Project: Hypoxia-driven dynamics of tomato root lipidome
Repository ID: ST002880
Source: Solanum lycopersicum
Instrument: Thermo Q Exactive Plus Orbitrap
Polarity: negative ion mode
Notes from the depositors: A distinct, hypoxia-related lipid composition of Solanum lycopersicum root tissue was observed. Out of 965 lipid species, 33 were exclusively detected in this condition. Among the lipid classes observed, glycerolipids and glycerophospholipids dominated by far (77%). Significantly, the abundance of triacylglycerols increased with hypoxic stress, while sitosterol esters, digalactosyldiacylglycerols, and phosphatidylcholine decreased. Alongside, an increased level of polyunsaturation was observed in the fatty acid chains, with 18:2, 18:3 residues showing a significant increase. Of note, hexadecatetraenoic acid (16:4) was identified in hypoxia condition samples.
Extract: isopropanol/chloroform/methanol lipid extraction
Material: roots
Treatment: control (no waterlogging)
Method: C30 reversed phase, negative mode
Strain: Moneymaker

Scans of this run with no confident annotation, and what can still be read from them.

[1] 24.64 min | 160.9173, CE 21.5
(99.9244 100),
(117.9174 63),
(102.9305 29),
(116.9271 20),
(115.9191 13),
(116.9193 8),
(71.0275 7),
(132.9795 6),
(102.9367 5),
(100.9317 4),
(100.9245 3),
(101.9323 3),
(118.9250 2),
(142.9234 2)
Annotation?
Reads as inorganic or metal-containing ion. Confidence 0.80. The spectrum may be mixed.

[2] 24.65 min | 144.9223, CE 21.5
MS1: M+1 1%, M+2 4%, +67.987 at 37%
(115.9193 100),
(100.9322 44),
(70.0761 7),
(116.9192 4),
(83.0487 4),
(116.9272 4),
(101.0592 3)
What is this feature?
Reads as inorganic or metal-containing ion. Confidence 0.80.

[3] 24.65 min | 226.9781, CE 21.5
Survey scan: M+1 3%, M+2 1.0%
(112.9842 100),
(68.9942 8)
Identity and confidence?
Reads as inorganic or metal-containing ion. A better scan would help confirm this. Confidence 0.78.

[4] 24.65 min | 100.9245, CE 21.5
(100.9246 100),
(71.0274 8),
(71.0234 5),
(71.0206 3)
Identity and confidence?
Reads as inorganic or metal-containing ion. A better scan would help confirm this. Confidence 0.78. The spectrum may be mixed.

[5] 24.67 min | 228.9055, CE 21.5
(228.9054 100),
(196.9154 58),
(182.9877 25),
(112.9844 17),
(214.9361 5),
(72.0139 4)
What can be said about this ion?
Reads as inorganic or metal-containing ion. Confidence 0.80.

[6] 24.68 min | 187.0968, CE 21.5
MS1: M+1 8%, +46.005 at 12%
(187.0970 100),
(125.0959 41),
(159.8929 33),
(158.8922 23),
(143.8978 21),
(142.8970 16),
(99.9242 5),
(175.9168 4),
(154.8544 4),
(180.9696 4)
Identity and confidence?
Reads as inorganic or metal-containing ion. A better scan would help confirm this. Confidence 0.78.

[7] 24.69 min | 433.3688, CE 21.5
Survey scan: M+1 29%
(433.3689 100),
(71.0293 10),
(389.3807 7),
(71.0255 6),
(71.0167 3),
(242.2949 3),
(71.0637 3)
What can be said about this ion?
Ion formula C28H49O3-; adduct and structure open. A better scan would help confirm this.

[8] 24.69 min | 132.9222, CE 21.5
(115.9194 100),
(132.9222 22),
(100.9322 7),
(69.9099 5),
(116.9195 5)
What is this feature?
Reads as inorganic or metal-containing ion. A better scan would help confirm this. Confidence 0.76.
